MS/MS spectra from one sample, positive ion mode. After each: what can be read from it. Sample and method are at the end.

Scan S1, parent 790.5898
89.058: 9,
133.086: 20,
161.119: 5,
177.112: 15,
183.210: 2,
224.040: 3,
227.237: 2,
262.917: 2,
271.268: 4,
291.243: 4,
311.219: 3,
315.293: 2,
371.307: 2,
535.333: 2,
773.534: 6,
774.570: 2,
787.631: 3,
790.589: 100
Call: Ion formula probably C39H84NO14+. Confidence 0.58. Eluted at 408 s.
Fragment ions: 133.086 C6H13O3+ | 161.119 C11H15N+• | 177.112 C8H17O4+ | 183.210 C13H27+ | 224.040 C6H10NO8+ | 227.237 C15H31O+ | 315.293 C22H37N+• | 790.589 precursor

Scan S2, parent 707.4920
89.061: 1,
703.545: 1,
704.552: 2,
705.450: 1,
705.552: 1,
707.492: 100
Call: Ion formula probably C35H72NaO12+. This ion alone may not settle the call. Eluted at 410 s.

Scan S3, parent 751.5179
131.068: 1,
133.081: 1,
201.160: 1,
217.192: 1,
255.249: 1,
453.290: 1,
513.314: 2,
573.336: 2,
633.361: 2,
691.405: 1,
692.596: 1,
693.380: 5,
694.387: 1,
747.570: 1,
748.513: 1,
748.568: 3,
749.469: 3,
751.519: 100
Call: Ion formula probably C37H76NaO13+. This ion alone may not settle the call. Eluted at 410 s.

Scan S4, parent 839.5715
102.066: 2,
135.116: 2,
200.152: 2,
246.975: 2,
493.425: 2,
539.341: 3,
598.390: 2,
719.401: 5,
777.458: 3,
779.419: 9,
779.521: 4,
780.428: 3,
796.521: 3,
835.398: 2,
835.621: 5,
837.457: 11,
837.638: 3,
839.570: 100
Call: Ion formula probably C41H84NaO15+. This ion alone may not settle the call. Eluted at 409 s.

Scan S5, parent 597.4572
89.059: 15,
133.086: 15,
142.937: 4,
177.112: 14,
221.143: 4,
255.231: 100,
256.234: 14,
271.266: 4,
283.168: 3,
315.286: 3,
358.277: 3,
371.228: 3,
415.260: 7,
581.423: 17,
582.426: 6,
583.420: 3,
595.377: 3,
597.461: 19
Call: Ion formula probably C31H65O10+. Confidence 0.64. Eluted at 413 s.
Fragment ions: 89.059 C4H9O2+ | 133.086 C6H13O3+ | 177.112 C8H17O4+ | 255.231 C16H31O2+ | 581.423 C30H61O10+ loss of CH4 | 597.461 precursor
Possible structures for C31H64O10 [M+H]+ (probability): CCCCCCCCCCCCCOCCOCCOCCOCCOCCOCCOCCOCCOCCO: 0.42 | other: 0.58

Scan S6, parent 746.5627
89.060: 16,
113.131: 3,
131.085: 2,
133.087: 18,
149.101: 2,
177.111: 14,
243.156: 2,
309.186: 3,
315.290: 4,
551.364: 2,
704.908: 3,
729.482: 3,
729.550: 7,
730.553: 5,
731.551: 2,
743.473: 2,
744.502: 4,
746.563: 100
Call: Ion C37H80NO13+, likely [M+NH4]+ of C37H76O13; structure open. Eluted at 409 s.

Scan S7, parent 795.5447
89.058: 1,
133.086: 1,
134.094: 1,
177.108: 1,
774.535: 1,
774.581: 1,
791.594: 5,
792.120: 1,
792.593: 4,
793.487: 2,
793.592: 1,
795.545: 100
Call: Ion formula probably C39H80NaO14+. This ion alone may not settle the call. Eluted at 408 s.

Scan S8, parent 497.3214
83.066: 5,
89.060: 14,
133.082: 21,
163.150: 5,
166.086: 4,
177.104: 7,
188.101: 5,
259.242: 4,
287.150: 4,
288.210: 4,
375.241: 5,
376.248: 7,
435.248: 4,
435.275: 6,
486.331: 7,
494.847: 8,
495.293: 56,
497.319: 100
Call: Fragments with one fitting formula: 89.060 C4H9O2+. Possible markers: 89.060 (polyethylene glycol unit). No confident formula. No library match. Eluted at 405 s.

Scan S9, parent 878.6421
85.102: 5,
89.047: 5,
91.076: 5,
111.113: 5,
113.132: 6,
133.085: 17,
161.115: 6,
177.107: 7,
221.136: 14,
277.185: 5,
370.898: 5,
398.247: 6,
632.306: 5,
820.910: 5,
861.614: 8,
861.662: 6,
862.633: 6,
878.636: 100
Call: Ion formula probably C43H92NO16+. A better scan would help confirm this. Eluted at 406 s.

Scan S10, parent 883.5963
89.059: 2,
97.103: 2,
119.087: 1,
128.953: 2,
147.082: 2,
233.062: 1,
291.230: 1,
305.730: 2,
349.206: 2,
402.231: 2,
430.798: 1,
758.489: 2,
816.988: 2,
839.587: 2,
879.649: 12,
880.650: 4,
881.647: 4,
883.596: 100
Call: Ion formula probably C43H88NaO16+. This ion alone may not settle the call. Eluted at 407 s.

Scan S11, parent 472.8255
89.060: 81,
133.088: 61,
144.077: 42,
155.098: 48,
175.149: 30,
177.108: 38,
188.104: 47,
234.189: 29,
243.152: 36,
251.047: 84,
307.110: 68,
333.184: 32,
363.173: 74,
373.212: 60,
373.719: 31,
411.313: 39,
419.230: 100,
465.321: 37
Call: Fragments with one fitting formula: 89.060 C4H9O2+. Possible markers: 89.060 (polyethylene glycol unit). No confident formula. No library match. Eluted at 404 s.

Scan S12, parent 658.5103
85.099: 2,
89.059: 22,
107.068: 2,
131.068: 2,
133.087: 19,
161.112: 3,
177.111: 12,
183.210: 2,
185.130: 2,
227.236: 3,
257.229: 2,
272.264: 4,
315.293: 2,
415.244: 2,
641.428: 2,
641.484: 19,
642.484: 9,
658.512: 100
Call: [M+NH4]+ of C33H68O11; a weak lead is C13-Alcohol-10-ethoxylate, CCCCCCCCCCCCCOCCOCCOCCOCCOCCOCCOCCOCCOCCOCCO or something close to it. Class: Organooxygen compounds. Confidence 0.51. Eluted at 411 s.
Fragment ions: 89.059 C4H9O2+ | 133.087 C6H13O3+ | 177.111 C8H17O4+ | 183.210 C13H27+ | 227.236 C15H31O+ | 641.484 C33H69O11+ loss of NH3 | 658.512 precursor
Possible structures for C33H68O11 [M+NH4]+ (probability): C13-Alcohol-10-ethoxylate, CCCCCCCCCCCCCOCCOCCOCCOCCOCCOCCOCCOCCOCCOCCO: 0.40 | CC(C)CCCCCCCCCCOCCOCCOCCOCCOCCOCCOCCOCCOCCOCCO: 0.07 | other: 0.53

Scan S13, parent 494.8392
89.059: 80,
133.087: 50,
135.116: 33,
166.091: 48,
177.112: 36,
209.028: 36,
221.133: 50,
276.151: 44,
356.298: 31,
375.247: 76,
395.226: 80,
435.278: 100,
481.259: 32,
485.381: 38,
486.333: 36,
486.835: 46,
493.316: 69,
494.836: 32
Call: Fragments with one fitting formula: 135.116 C10H15+, 89.059 C4H9O2+. Possible markers: 89.059 (polyethylene glycol unit). No confident formula. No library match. Eluted at 405 s.

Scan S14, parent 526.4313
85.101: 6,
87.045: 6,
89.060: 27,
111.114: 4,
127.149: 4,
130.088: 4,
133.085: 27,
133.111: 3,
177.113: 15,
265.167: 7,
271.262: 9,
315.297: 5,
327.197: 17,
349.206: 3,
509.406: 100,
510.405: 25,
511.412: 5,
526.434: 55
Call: Ion C27H60NO8+, likely [M+NH4]+ of C27H56O8; structure open. Class: Organooxygen compounds. Confidence 0.88. Eluted at 414 s.
Fragment ions: 85.101 C6H13+ | 271.262 C17H35O2+ | 509.406 C27H57O8+ loss of NH3 | 526.434 precursor
Possible structures for C27H56O8 [M+NH4]+ (probability): CCCCCCCCCCCCCOCCOCCOCCOCCOCCOCCOCCO: 0.23 | CC(C)CCCCCCCCCCOCCOCCOCCOCCOCCOCCOCCO: 0.16 | other: 0.61

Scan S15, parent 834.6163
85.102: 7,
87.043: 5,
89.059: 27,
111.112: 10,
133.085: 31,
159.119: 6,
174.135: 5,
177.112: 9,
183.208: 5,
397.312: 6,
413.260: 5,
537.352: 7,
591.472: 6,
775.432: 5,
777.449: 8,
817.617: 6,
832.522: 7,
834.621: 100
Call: Fragments with one fitting formula: 89.059 C4H9O2+, 87.043 C4H7O2+. Possible markers: 89.059 (polyethylene glycol unit). No confident formula. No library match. Eluted at 408 s.

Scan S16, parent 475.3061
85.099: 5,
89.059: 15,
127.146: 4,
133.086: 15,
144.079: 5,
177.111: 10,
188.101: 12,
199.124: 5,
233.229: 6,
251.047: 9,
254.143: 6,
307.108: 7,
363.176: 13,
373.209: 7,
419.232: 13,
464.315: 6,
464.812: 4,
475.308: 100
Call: Fragments with one fitting formula: 89.059 C4H9O2+. Possible markers: 89.059 (polyethylene glycol unit). No confident formula. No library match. Eluted at 405 s.

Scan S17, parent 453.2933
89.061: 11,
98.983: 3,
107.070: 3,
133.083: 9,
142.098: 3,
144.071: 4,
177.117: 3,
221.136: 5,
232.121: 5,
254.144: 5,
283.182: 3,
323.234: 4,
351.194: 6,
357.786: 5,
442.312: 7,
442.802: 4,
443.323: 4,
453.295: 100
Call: Fragments with one fitting formula: 107.070 C4H11O3+. No confident formula. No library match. Eluted at 407 s.

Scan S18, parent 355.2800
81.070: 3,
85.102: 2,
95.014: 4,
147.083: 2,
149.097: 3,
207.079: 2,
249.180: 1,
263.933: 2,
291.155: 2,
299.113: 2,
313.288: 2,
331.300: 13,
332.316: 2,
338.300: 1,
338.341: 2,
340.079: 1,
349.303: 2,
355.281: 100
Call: Ion formula probably C19H40NaO4+. This ion alone may not settle the call. Eluted at 418 s.

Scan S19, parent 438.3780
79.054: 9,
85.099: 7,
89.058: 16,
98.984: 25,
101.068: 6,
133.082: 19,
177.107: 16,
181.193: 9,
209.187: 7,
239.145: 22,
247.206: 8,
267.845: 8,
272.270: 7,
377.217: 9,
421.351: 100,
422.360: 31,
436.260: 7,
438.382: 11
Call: Ion formula probably C23H52NO6+. This ion alone may not settle the call. Eluted at 417 s.

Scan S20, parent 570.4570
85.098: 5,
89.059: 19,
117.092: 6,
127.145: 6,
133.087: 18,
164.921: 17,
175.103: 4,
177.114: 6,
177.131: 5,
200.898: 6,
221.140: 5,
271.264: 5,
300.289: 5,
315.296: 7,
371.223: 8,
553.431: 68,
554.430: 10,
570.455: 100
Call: Ion C29H64NO9+, likely [M+NH4]+ of C29H60O9; structure open. Class: Organooxygen compounds. A better scan would help confirm this. Confidence 0.90. Eluted at 415 s.
Fragment ions: 89.059 C4H9O2+ | 117.092 C6H13O2+ | 133.087 C6H13O3+ | 271.264 C17H35O2+ | 300.289 C18H38NO2+ | 553.431 C29H61O9+ loss of NH3 | 570.455 precursor
Possible structures for C29H60O9 [M+NH4]+ (probability): CCCCCCCCCCCCCOCCOCCOCCOCCOCCOCCOCCOCCO: 0.27 | CC(C)CCCCCCCCCCOCCOCCOCCOCCOCCOCCOCCOCCO: 0.06 | other: 0.67

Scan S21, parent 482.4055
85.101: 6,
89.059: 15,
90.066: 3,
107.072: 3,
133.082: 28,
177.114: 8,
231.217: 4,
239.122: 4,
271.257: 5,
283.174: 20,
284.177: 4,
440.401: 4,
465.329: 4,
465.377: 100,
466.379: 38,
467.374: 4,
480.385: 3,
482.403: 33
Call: Ion formula probably C25H56NO7+. This ion alone may not settle the call. Confidence 0.76. Eluted at 416 s.
Fragment ions: 85.101 C6H13+ | 283.174 C12H27O7+ loss of C13H29N | 465.377 C25H53O7+ loss of NH3 | 482.403 precursor

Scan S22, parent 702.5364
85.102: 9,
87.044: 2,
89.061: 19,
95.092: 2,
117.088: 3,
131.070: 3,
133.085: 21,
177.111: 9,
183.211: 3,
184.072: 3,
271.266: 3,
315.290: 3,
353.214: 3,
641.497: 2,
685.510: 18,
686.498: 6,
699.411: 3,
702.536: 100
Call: [M+NH4]+ of C35H72O12; a weak lead is CCCCCCCCCCCCCOCCOCCOCCOCCOCCOCCOCCOCCOCCOCCOCCO or something close to it. Class: Organooxygen compounds. Confidence 0.51. Eluted at 410 s.
Fragment ions: 85.102 C6H13+ | 87.044 C4H7O2+ | 131.070 C6H11O3+ | 133.085 C6H13O3+ | 177.111 C8H17O4+ | 183.211 C13H27+ | 184.072 C9H12O4+• | 315.290 C19H39O3+ | 685.510 C35H73O12+ loss of NH3 | 702.536 precursor
Possible structures for C35H72O12 [M+NH4]+ (probability): CCCCCCCCCCCCCOCCOCCOCCOCCOCCOCCOCCOCCOCCOCCOCCO: 0.41 | CC(C)CCCCCCCCCCOCCOCCOCCOCCOCCOCCOCCOCCOCCOCCOCCO: 0.07 | other: 0.52

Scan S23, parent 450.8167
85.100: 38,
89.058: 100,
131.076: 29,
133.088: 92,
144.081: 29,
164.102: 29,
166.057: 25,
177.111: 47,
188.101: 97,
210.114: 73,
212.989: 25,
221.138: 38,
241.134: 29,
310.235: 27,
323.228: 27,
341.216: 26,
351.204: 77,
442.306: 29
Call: Fragments with one fitting formula: 144.081 C10H10N+. No confident formula. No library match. Eluted at 406 s.

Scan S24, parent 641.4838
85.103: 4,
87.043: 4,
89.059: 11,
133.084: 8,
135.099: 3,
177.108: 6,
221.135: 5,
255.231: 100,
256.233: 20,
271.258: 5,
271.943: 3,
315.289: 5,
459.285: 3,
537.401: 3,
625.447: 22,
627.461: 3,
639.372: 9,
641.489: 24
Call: Ion C33H69O11+, likely [M+H]+ of C33H68O11; structure open. Class: Organooxygen compounds. A better scan would help confirm this. Confidence 0.91. Eluted at 412 s.
Fragment ions: 87.043 C4H7O2+ | 89.059 C4H9O2+ | 255.231 C16H31O2+ | 315.289 C19H39O3+ | 625.447 C32H65O11+ loss of CH4 | 641.489 precursor
Possible structures for C33H68O11 [M+H]+ (probability): C13-Alcohol-10-ethoxylate, CCCCCCCCCCCCCOCCOCCOCCOCCOCCOCCOCCOCCOCCOCCO: 0.30 | CC(C)CCCCCCCCCCOCCOCCOCCOCCOCCOCCOCCOCCOCCOCCO: 0.03 | other: 0.67

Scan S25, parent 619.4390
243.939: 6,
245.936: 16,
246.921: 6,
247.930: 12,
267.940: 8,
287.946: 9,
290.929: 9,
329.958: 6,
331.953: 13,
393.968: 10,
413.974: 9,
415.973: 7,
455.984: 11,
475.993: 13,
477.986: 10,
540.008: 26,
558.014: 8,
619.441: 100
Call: Composition C31H64NaO10+; not identified further. This ion alone may not settle the call. Much of the strong signal is not assigned to this ion. Eluted at 414 s.

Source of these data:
Species: Homo sapiens
Mass spectrometer: maXis
Preparation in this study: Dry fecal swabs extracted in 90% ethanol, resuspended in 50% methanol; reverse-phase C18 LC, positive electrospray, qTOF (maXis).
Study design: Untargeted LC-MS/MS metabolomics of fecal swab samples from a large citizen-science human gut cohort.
Clinical group: unhealthy (not otherwise specified)
Extract: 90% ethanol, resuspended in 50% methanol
Material: feces
Data set: AmericanGut3K dataset
Accession: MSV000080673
